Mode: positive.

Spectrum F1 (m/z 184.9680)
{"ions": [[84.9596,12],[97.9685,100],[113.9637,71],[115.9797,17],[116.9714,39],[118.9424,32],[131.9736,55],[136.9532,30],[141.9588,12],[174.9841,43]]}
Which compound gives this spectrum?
Likely inorganic or metal-containing ion. Eluted at 747 s.

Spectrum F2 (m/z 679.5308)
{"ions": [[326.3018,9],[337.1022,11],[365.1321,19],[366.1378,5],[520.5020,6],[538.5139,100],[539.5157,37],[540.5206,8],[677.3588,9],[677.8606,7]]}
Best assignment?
Likely inorganic or metal-containing ion. Eluted at 557 s.

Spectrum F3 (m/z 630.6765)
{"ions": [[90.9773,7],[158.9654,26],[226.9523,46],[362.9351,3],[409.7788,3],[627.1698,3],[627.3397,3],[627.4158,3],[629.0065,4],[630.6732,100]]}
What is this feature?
Likely inorganic or metal-containing ion. Eluted at 725 s.

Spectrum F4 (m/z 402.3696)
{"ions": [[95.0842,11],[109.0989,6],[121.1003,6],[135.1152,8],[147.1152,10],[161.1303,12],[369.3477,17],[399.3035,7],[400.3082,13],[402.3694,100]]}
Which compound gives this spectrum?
No annotation. Eluted at 619 s.

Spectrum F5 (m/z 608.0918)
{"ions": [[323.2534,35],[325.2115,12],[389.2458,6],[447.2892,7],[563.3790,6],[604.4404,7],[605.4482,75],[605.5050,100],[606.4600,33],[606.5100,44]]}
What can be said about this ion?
Likely inorganic or metal-containing ion. This scan alone may not settle the call. Eluted at 630 s.

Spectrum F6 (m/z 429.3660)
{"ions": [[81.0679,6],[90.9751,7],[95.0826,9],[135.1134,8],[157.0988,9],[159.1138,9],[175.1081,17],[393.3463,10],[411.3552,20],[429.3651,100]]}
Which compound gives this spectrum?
Precursor loses H2O to 411.3552, 2 H2O to 393.3463. Formula candidates: C24H49N2O4+, score 0.23. Eluted at 564 s.

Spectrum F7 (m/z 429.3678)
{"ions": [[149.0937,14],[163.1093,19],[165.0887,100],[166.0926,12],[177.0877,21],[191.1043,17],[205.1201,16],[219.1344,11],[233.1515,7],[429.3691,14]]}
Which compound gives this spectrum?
Formula candidates: C24H49N2O4+, score 0.90. The first would be C24H48N2O4 as [M+H]+. Assuming C24H49N2O4+: main product ions: 219.1344 C9H19N2O4+, 205.1201 C8H17N2O4+, 191.1043 C7H15N2O4+, 177.0877 C6H13N2O4+, 165.0887 C5H13N2O4+, 163.1093 C6H15N2O3+, 149.0937 C5H13N2O3+. Eluted at 610 s.

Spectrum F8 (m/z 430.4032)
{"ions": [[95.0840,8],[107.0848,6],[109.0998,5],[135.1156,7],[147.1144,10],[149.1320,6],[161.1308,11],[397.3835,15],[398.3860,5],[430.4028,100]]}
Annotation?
Unknown. Eluted at 647 s.

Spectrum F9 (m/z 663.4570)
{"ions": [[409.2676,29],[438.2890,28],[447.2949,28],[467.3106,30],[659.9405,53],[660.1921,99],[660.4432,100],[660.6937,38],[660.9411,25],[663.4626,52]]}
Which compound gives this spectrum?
Ion formula probably C42H64O4P+. This scan alone may not settle the call. Some main peaks are unassigned, so the spectrum may be mixed. Eluted at 684 s.

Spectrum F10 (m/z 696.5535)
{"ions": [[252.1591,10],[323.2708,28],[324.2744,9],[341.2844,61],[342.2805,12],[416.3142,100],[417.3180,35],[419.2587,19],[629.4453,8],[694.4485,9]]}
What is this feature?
Tentatively CCCCCC=CCC=CCCCCCCCC(=O)OC1CCC2(C)C(CCC3C2CCC2(C)C(C(C)CCC(=O)NCC(=O)O)CCC32)C1 or a related isomer (C44H73NO5, [M+H]+). Class: Steroids and steroid derivatives. Eluted at 648 s.
Possible structures for C44H73NO5 [M+H]+ (probability): 68% CCCCCC=CCC=CCCCCCCCC(=O)OC1CCC2(C)C(CCC3C2CCC2(C)C(C(C)CCC(=O)NCC(=O)O)CCC32)C1; 32% something else
Fragment ions: m/z 416.3142 C26H42NO3+; m/z 342.2805 C23H36NO+; m/z 341.2844 C24H37O+; m/z 323.2708 C24H35+; m/z 252.1591 C14H22NO3+

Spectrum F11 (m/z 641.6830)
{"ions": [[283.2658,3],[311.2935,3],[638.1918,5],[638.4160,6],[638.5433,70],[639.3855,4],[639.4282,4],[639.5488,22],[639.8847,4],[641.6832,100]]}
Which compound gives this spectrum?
Likely inorganic or metal-containing ion. Eluted at 717 s.

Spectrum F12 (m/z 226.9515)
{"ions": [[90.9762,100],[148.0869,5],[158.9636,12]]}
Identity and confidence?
Reads as salt cluster ion (C3HO4F3Na3+). This scan alone may not settle the call. Eluted at 730 s.

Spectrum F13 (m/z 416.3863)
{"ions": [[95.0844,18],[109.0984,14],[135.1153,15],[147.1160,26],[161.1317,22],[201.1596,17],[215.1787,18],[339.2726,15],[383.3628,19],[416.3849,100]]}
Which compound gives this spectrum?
Ion formula probably C28H50NO+. Another ion of the same compound would help confirm this. Eluted at 630 s.
Fragment ions: m/z 416.3849 C28H50NO+ precursor; m/z 215.1787 C16H23+; m/z 161.1317 C12H17+; m/z 147.1160 C11H15+; m/z 135.1153 C10H15+; m/z 95.0844 C7H11+

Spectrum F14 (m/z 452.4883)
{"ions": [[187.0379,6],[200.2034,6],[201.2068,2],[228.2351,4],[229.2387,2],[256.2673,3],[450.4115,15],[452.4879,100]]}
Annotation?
Ion formula probably C30H62NO+. This scan alone may not settle the call. Eluted at 699 s.

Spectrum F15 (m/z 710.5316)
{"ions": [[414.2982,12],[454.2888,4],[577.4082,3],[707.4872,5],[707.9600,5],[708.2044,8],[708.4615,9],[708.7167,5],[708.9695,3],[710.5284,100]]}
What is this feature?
Ion formula C42H73NNaO6+; adduct and structure open. Another ion of the same compound would help confirm this. Eluted at 630 s.

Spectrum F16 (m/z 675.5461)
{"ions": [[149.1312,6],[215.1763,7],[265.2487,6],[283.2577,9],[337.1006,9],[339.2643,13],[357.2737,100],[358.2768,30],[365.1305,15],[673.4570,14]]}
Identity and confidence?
Formula candidates: C37H76N2O6P+, score 0.17. Eluted at 591 s.

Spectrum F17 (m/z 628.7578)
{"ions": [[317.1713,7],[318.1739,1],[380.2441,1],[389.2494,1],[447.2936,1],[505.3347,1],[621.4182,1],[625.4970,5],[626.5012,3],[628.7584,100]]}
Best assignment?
Likely inorganic or metal-containing ion. This scan alone may not settle the call. Eluted at 641 s.

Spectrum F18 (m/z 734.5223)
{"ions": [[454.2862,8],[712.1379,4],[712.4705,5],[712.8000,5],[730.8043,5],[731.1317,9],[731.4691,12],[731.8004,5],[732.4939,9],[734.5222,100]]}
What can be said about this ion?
No annotation. Eluted at 606 s.

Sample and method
Organism or sample type: Homo sapiens
Mass spectrometer: impact
Material: feces
Clinical group: type 1 diabetes
Method: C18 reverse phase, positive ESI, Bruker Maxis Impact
Extract: methanol-water (1:1)
Study: SEED Grants - - Fecal
